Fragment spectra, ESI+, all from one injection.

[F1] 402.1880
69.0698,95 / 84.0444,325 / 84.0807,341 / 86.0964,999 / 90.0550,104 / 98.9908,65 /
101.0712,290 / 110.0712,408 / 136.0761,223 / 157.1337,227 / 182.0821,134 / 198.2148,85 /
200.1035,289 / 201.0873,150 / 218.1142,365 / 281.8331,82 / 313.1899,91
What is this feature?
Low-mass fragments fit 157.1337 C8H17N2O+, 136.0761 C8H10NO+, 110.0712 C5H8N3+, 101.0712 C4H9N2O+, 90.0550 C3H8NO2+, 86.0964 C5H12N+, 84.0807 C5H10N+, 84.0444 C4H6NO+, 69.0698 C5H9+. Often a marker: 136.0761 (tyrosine immonium), 110.0712 (histidine immonium), 86.0964 (leucine or isoleucine immonium); isomers are possible. Eluted at 190 s.

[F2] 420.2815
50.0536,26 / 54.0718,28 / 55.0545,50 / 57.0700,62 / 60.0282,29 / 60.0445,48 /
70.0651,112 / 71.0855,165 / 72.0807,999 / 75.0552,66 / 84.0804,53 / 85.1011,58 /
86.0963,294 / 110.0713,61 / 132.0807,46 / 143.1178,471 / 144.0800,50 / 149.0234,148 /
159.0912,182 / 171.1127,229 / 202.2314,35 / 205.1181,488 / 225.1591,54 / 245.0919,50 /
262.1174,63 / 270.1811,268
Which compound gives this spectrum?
Best ion formula, uncertain: C18H38N5O6+. This ion alone may not settle the call. Eluted at 201 s.
Peaks: 270.1811 C13H24N3O3+ (C5H14N2O3 lost) | 225.1591 C12H21N2O2+ (C6H17N3O4 lost) | 205.1181 C8H17N2O4+ | 171.1127 C8H15N2O2+ | 159.0912 C10H11N2+ | 149.0234 C8H5O3+ | 144.0800 C10H10N+ | 143.1178 C7H15N2O+ | 132.0807 C9H10N+ | 110.0713 C5H8N3+ | 86.0963 C5H12N+ | 85.1011 C6H13+ | 84.0804 C5H10N+ | 75.0552 C2H7N2O+ | 72.0807 C4H10N+ | 71.0855 C5H11+ | 70.0651 C4H8N+ | 60.0445 C2H6NO+ | 57.0700 C4H9+ | 55.0545 C4H7+

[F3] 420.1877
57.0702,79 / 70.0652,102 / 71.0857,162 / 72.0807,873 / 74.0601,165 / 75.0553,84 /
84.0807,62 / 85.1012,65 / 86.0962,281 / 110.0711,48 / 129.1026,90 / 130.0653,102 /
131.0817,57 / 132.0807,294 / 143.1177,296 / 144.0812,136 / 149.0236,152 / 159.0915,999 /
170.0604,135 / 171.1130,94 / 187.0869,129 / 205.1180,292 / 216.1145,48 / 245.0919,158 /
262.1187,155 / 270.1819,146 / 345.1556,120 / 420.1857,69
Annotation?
Best ion formula, uncertain: C19H26N5O6+. Eluted at 202 s.
Peaks: 420.1857 C19H26N5O6+ (precursor) | 345.1556 C17H21N4O4+ (C2H5NO2 lost) | 262.1187 C13H16N3O3+ (C6H10N2O3 lost) | 245.0919 C13H13N2O3+ (C6H13N3O3 lost) | 205.1180 C8H17N2O4+ | 187.0869 C11H11N2O+ | 171.1130 C8H15N2O2+ | 170.0604 C11H8NO+ | 159.0915 C10H11N2+ | 149.0236 C8H5O3+ | 144.0812 C10H10N+ | 143.1177 C7H15N2O+ | 132.0807 C9H10N+ | 131.0817 C5H11N2O2+ | 130.0653 C9H8N+ | 129.1026 C6H13N2O+ | 110.0711 C5H8N3+ | 86.0962 C5H12N+ | 85.1012 C6H13+ | 84.0807 C5H10N+ | 75.0553 C2H7N2O+ | 74.0601 C3H8NO+ | 72.0807 C4H10N+ | 71.0857 C5H11+ | 70.0652 C4H8N+ | 57.0702 C4H9+

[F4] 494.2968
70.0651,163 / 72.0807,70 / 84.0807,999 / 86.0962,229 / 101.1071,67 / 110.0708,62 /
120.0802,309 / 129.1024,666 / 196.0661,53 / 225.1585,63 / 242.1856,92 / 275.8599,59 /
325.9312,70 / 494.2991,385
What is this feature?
Ion C24H40N5O6+, likely [M+H]+ of C24H39N5O6; structure open. Class: Polypeptides. This scan alone may not settle the call. Eluted at 207 s.
Peaks: 494.2991 C24H40N5O6+ (precursor) | 242.1856 C12H24N3O2+ | 129.1024 C6H13N2O+ | 120.0802 C8H10N+ | 110.0708 C5H8N3+ | 101.1071 C5H13N2+ | 86.0962 C5H12N+ | 84.0807 C5H10N+ | 72.0807 C4H10N+ | 70.0651 C4H8N+

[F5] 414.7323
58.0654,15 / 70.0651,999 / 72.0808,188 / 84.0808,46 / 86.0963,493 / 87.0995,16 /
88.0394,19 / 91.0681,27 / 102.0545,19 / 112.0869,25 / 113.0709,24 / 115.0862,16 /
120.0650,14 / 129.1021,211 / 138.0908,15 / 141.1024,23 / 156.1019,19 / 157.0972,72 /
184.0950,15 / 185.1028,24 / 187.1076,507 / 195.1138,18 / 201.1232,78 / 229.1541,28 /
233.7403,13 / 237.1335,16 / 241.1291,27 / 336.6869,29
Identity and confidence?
Low-mass fragments fit 157.0972 C7H13N2O2+, 129.1021 C6H13N2O+, 86.0963 C5H12N+, 72.0808 C4H10N+, 70.0651 C4H8N+. Often a marker: 86.0963 (leucine or isoleucine immonium), 70.0651 (proline immonium); isomers are possible. Eluted at 209 s.

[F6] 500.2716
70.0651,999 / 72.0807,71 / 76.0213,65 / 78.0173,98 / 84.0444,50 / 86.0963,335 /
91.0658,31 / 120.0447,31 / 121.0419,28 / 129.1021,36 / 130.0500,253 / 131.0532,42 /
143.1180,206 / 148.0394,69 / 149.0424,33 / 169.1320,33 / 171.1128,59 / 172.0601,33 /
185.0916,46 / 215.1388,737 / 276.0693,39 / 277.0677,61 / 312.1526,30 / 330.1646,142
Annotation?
Best ion formula, uncertain: C22H38N5O8+. This ion alone may not settle the call. Eluted at 234 s.
Peaks: 330.1646 C14H24N3O6+ (C8H14N2O2 lost) | 215.1388 C10H19N2O3+ | 185.0916 C8H13N2O3+ | 171.1128 C8H15N2O2+ | 148.0394 C8H6NO2+ | 143.1180 C7H15N2O+ | 130.0500 C5H8NO3+ | 86.0963 C5H12N+ | 84.0444 C4H6NO+ | 72.0807 C4H10N+ | 70.0651 C4H8N+

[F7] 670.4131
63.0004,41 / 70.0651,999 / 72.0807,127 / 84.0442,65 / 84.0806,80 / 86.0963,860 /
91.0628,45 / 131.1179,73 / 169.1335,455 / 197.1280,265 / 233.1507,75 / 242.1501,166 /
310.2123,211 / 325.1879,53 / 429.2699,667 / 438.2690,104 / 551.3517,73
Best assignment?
Best ion formula, uncertain: C31H56N7O9+. Eluted at 244 s.
Peaks: 429.2699 C20H37N4O6+ | 310.2123 C16H28N3O3+ | 242.1501 C11H20N3O3+ | 233.1507 C11H17N6+ | 197.1280 C10H17N2O2+ | 169.1335 C9H17N2O+ | 131.1179 C6H15N2O+ | 86.0963 C5H12N+ | 84.0806 C5H10N+ | 84.0442 C4H6NO+ | 72.0807 C4H10N+ | 70.0651 C4H8N+

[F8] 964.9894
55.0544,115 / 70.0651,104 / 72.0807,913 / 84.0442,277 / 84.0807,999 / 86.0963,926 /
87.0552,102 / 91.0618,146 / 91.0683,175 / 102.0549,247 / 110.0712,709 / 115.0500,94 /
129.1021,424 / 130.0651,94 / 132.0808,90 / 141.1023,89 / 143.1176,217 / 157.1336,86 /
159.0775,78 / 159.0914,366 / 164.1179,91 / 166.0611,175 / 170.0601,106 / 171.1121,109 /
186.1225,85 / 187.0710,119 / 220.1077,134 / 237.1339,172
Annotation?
Low-mass fragments fit 164.1179 C9H14N3+, 159.0914 C10H11N2+, 157.1336 C8H17N2O+, 143.1176 C7H15N2O+, 141.1023 C7H13N2O+, 132.0808 C9H10N+, 130.0651 C9H8N+, 129.1021 C6H13N2O+, 115.0500 C4H7N2O2+, 110.0712 C5H8N3+, 102.0549 C4H8NO2+, 87.0552 C3H7N2O+, 86.0963 C5H12N+, 84.0807 C5H10N+, 84.0442 C4H6NO+, 72.0807 C4H10N+, 70.0651 C4H8N+, 55.0544 C4H7+. Often a marker: 159.0914 (tryptophan immonium), 110.0712 (histidine immonium), 86.0963 (leucine or isoleucine immonium); isomers are possible. Eluted at 257 s.

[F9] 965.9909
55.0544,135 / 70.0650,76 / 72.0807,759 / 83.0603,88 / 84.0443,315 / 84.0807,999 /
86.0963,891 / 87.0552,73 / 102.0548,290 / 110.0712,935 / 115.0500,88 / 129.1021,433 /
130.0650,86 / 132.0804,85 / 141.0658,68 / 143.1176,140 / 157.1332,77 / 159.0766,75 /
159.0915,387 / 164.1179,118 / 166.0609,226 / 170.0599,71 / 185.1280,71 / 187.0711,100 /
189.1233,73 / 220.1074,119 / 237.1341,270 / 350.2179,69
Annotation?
Low-mass fragments fit 164.1179 C9H14N3+, 159.0915 C10H11N2+, 159.0766 C6H11N2O3+, 157.1332 C8H17N2O+, 143.1176 C7H15N2O+, 141.0658 C6H9N2O2+, 132.0804 C9H10N+, 130.0650 C9H8N+, 129.1021 C6H13N2O+, 115.0500 C4H7N2O2+, 110.0712 C5H8N3+, 102.0548 C4H8NO2+, 87.0552 C3H7N2O+, 86.0963 C5H12N+, 84.0807 C5H10N+, 84.0443 C4H6NO+, 83.0603 C4H7N2+, 72.0807 C4H10N+, 70.0650 C4H8N+, 55.0544 C4H7+. Often a marker: 159.0915 (tryptophan immonium), 110.0712 (histidine immonium), 86.0963 (leucine or isoleucine immonium); isomers are possible. Eluted at 258 s.

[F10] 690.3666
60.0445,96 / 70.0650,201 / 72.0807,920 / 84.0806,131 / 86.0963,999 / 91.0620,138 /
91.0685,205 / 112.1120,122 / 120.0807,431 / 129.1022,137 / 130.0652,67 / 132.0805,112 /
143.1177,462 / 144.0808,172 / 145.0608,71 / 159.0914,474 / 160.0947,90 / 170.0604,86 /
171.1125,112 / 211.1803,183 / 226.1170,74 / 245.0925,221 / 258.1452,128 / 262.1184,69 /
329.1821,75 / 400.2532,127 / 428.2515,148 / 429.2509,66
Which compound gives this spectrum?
Low-mass fragments fit 171.1125 C8H15N2O2+, 159.0914 C10H11N2+, 145.0608 C5H9N2O3+, 144.0808 C10H10N+, 143.1177 C7H15N2O+, 132.0805 C9H10N+, 130.0652 C9H8N+, 129.1022 C6H13N2O+, 120.0807 C8H10N+, 112.1120 C7H14N+, 86.0963 C5H12N+, 84.0806 C5H10N+, 72.0807 C4H10N+, 70.0650 C4H8N+, 60.0445 C2H6NO+. Often a marker: 159.0914 (tryptophan immonium), 120.0807 (phenylalanine immonium), 86.0963 (leucine or isoleucine immonium); isomers are possible. Eluted at 259 s.

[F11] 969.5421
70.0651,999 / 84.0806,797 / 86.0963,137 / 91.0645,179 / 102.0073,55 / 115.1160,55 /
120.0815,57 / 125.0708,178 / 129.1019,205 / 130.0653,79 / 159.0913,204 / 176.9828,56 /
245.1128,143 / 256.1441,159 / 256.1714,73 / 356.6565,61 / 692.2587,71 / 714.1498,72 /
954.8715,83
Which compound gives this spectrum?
Low-mass fragments fit 159.0913 C10H11N2+, 130.0653 C9H8N+, 129.1019 C6H13N2O+, 125.0708 C6H9N2O+, 86.0963 C5H12N+, 84.0806 C5H10N+, 70.0651 C4H8N+. Often a marker: 159.0913 (tryptophan immonium), 84.0806 (lysine or pipecolate immonium), 70.0651 (proline immonium); isomers are possible. Eluted at 268 s.

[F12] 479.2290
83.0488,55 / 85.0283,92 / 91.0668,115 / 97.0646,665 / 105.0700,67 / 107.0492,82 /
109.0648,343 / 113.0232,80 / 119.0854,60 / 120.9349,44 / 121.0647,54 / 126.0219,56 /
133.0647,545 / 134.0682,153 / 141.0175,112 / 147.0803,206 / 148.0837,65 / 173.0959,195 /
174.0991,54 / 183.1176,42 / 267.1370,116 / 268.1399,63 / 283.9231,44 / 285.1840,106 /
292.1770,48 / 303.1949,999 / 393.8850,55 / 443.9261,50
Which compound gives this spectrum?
Low-mass fragments fit 121.0647 C8H9O+, 119.0854 C9H11+, 113.0232 C5H5O3+, 109.0648 C7H9O+, 107.0492 C7H7O+, 105.0700 C8H9+, 97.0646 C6H9O+, 85.0283 C4H5O2+, 83.0488 C5H7O+. Eluted at 286 s.

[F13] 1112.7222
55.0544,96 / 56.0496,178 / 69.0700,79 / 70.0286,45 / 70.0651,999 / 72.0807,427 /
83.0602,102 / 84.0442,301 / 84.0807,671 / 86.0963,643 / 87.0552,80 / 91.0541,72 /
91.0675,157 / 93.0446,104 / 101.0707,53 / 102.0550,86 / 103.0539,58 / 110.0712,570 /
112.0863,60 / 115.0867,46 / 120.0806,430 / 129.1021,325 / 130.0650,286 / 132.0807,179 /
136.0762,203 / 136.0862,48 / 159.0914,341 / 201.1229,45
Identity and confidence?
Low-mass fragments fit 159.0914 C10H11N2+, 136.0762 C8H10NO+, 132.0807 C9H10N+, 130.0650 C9H8N+, 129.1021 C6H13N2O+, 120.0806 C8H10N+, 112.0863 C5H10N3+, 110.0712 C5H8N3+, 103.0539 C8H7+, 102.0550 C4H8NO2+, 101.0707 C4H9N2O+, 93.0446 C5H5N2+, 91.0541 C7H7+, 87.0552 C3H7N2O+, 86.0963 C5H12N+, 84.0807 C5H10N+, 84.0442 C4H6NO+, 83.0602 C4H7N2+, 72.0807 C4H10N+, 70.0651 C4H8N+, 69.0700 C5H9+, 56.0496 C3H6N+, 55.0544 C4H7+. Often a marker: 159.0914 (tryptophan immonium), 136.0762 (tyrosine immonium), 130.0650 (indole methylene); isomers are possible. Eluted at 292 s.

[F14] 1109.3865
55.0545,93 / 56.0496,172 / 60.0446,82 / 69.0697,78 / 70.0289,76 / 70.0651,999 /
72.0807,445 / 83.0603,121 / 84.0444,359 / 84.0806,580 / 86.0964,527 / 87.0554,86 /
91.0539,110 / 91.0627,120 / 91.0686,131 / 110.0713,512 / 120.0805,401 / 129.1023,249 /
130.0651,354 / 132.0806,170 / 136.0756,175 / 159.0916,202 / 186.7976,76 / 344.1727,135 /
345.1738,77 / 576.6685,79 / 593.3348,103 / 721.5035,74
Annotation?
Best ion formula, uncertain: C50H65N10O13S3+. Eluted at 292 s.
Peaks: 159.0916 C10H11N2+ | 136.0756 C8H10NO+ | 132.0806 C9H10N+ | 130.0651 C9H8N+ | 129.1023 C6H13N2O+ | 120.0805 C8H10N+ | 110.0713 C5H8N3+ | 91.0539 C7H7+ | 87.0554 C3H7N2O+ | 86.0964 C5H12N+ | 84.0806 C5H10N+ | 84.0444 C4H6NO+ | 83.0603 C4H7N2+ | 72.0807 C4H10N+ | 70.0651 C4H8N+ | 70.0289 C3H4NO+ | 69.0697 C5H9+ | 60.0446 C2H6NO+ | 56.0496 C3H6N+ | 55.0545 C4H7+
Ranked candidates for C50H64N10O13S3 [M+H]+: CC(C)C(NC(=O)C1CSSCC(NC(=O)C(N)CC(=O)O)C(=O)NC(Cc2ccccc2)C(=O)NN(Cc2cccc3ccccc23)S(=O)(=O)NC(CCCCN)C(=O)NC(Cc2ccc(O)cc2)C(=O)N1)C(=O)O: 5% | CC(C)C(NC(=O)C1CSSCC(NC(=O)C(N)CC(=O)O)C(=O)NC(Cc2ccccc2)C(=O)NN(Cc2ccc3ccccc3c2)S(=O)(=O)NC(CCCCN)C(=O)NC(Cc2ccc(O)cc2)C(=O)N1)C(=O)O: 5% | none of these: 90%

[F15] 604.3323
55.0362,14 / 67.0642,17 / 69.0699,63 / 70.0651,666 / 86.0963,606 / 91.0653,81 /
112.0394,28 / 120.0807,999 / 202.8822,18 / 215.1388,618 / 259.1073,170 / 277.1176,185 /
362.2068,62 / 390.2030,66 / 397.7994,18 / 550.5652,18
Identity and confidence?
Low-mass fragments fit 120.0807 C8H10N+, 86.0963 C5H12N+, 70.0651 C4H8N+, 69.0699 C5H9+. Often a marker: 120.0807 (phenylalanine immonium), 86.0963 (leucine or isoleucine immonium), 70.0651 (proline immonium); isomers are possible. Eluted at 305 s.

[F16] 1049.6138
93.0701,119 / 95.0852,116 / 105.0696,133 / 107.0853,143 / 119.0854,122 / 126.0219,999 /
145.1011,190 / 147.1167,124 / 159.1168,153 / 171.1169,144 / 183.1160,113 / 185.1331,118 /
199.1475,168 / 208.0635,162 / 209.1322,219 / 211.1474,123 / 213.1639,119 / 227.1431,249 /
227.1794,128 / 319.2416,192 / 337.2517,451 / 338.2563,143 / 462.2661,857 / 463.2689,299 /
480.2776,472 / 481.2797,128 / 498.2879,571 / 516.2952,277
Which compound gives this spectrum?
Low-mass fragments fit 171.1169 C13H15+, 159.1168 C12H15+, 147.1167 C11H15+, 145.1011 C11H13+, 119.0854 C9H11+, 107.0853 C8H11+, 105.0696 C8H9+, 95.0852 C7H11+, 93.0701 C7H9+. Eluted at 366 s.

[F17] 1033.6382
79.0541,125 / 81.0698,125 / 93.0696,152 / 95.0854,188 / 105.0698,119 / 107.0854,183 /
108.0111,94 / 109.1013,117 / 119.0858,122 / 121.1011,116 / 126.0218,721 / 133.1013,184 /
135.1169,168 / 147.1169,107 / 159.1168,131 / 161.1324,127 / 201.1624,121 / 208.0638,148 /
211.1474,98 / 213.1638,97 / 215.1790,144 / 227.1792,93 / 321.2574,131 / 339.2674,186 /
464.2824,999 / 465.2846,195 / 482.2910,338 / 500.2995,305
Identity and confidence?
Low-mass fragments fit 161.1324 C12H17+, 159.1168 C12H15+, 147.1169 C11H15+, 135.1169 C10H15+, 133.1013 C10H13+, 121.1011 C9H13+, 119.0858 C9H11+, 109.1013 C8H13+, 107.0854 C8H11+, 105.0698 C8H9+, 95.0854 C7H11+, 93.0696 C7H9+, 81.0698 C6H9+, 79.0541 C6H7+. Eluted at 382 s.

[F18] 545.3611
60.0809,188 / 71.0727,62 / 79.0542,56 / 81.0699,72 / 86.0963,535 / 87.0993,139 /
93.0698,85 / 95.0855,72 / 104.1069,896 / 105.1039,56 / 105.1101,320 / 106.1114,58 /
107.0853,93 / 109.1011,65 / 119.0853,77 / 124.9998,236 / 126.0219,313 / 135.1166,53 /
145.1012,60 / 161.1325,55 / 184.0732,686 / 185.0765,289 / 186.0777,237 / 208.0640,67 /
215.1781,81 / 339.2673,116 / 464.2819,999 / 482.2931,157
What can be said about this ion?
Low-mass fragments fit 161.1325 C12H17+, 145.1012 C11H13+, 135.1166 C10H15+, 119.0853 C9H11+, 109.1011 C8H13+, 107.0853 C8H11+, 104.1069 C5H14NO+, 95.0855 C7H11+, 93.0698 C7H9+, 86.0963 C5H12N+, 81.0699 C6H9+, 79.0542 C6H7+, 60.0809 C3H10N+. Often a marker: 104.1069 (choline); isomers are possible. Eluted at 422 s.

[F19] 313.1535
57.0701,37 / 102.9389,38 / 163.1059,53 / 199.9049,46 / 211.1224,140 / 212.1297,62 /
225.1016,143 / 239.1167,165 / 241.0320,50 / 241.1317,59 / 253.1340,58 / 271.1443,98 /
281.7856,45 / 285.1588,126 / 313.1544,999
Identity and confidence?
Neutral losses: CO to 285.1588. Low-mass fragments fit 57.0701 C4H9+. Tentative formulas, best first: C18H21N2O3+ (score 0.30, explains 66%); C14H27NaO4P+ (score 0.09, explains 64%). Eluted at 452 s.

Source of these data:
Organism or sample type: Mus musculus
Mass spectrometer: Q Exactive
Study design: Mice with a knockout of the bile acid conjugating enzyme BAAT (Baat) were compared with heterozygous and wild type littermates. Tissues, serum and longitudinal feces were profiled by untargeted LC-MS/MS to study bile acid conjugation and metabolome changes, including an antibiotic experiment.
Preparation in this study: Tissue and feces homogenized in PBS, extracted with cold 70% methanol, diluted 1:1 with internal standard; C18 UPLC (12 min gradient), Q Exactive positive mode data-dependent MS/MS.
Material: gallbladder
Genotype: wild type
Extract: 70% methanol
Data set: BAAT knockout mouse metabolome
